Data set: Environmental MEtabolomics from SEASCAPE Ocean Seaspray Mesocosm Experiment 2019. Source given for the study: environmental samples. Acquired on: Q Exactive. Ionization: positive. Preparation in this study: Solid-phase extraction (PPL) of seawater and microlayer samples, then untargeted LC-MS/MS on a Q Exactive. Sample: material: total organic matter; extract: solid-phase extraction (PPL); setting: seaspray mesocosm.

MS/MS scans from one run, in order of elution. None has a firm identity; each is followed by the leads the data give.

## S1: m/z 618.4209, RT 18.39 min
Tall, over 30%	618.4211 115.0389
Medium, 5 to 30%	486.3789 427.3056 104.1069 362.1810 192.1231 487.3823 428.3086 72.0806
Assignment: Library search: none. Tentative formulas, best first: C32H60NO10+, score 0.69. Under C32H60NO10+: assigned ions: 486.3789 C27H52NO6+, 427.3056 C24H43O6+, 362.1810 C16H28NO8+, 192.1231 C8H18NO4+, 115.0389 C5H7O3+. Neutral losses: C5H8O4 to 486.3789.

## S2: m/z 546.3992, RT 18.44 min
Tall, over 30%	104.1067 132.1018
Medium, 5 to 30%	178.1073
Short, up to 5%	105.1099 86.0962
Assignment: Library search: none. Tentative formulas, best first: C29H56NO8+, score 0.66. Under C29H56NO8+: main product ions: 178.1073 C7H16NO4+, 132.1018 C6H14NO2+, 104.1067 C5H14NO+, 86.0962 C5H12N+.

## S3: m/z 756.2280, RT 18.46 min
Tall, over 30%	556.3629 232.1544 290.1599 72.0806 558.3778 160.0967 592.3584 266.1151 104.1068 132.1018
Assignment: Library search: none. No confident formula. Small ions: 160.0967 C7H14NO3+, 132.1018 C6H14NO2+, 104.1068 C5H14NO+, 72.0806 C4H10N+.
